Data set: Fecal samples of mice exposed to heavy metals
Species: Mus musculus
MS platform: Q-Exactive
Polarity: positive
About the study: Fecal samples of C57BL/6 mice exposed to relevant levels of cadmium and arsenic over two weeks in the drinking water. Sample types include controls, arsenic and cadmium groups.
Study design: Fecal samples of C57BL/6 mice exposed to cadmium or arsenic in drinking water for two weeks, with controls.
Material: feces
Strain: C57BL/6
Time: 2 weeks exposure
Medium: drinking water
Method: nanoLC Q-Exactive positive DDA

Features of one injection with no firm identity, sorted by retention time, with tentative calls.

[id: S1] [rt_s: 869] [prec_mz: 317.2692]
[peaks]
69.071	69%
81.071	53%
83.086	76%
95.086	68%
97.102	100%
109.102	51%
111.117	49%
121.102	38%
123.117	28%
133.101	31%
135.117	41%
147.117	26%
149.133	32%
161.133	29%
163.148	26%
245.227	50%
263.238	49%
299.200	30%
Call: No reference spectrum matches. No formula scored well. Precursor loses 3 H2O to 263.238. By mass alone: 97.102 C7H13+, 83.086 C6H11+, 69.071 C5H9+.

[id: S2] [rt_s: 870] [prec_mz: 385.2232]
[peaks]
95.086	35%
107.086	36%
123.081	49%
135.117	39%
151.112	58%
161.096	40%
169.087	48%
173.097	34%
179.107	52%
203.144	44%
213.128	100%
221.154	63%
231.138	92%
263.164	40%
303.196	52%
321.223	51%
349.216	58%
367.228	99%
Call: Tentative composition C20H33O7+. Another ion of the same compound would help confirm this. Confidence 0.71.

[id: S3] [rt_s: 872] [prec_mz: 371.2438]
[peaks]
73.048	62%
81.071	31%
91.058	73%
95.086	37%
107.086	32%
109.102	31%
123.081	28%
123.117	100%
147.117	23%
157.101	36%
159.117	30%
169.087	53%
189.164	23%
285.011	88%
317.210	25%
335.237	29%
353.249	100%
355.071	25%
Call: Tentative composition C20H35O6+. Another ion of the same compound would help confirm this. Confidence 0.83.

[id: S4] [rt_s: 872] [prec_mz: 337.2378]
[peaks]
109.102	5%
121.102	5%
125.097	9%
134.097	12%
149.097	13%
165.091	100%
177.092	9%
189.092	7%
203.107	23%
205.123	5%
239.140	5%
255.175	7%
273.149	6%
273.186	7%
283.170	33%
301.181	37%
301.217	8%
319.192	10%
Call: C20H33O4+; most likely C20H32O4 as [M+H]+. No structure assigned. Confidence 0.86.

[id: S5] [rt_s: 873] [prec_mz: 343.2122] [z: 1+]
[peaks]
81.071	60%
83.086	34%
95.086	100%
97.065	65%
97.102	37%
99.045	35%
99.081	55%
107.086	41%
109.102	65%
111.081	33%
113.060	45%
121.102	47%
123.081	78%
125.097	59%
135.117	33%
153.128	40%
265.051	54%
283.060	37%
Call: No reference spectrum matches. No formula scored well. By mass alone: 109.102 C8H13+, 97.065 C6H9O+, 95.086 C7H11+.

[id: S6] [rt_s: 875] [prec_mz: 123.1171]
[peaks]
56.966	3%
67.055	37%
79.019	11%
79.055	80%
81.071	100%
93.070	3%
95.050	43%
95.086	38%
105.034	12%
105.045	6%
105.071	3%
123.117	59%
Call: The ion is C9H15+. A better scan would help confirm this. Confidence 0.98.

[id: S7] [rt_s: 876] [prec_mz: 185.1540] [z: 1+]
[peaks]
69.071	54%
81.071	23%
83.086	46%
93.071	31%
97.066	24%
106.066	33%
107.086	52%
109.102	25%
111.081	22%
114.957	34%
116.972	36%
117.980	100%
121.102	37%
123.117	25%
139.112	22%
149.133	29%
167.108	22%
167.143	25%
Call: C11H21O2+; most likely C11H20O2 as [M+H]+. No structure assigned. Confidence 0.95.

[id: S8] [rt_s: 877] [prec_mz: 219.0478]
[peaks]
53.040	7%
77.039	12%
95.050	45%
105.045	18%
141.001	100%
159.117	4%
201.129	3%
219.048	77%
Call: [M+H]+ of C12H10O2S, probably Diphenylsulfone, O=S(=O)(c1ccccc1)c1ccccc1. Likely class: Benzene and substituted derivatives. Confidence 0.73.
Chance of each structure for C12H10O2S [M+H]+: 73% Diphenylsulfone, O=S(=O)(c1ccccc1)c1ccccc1; 27% other
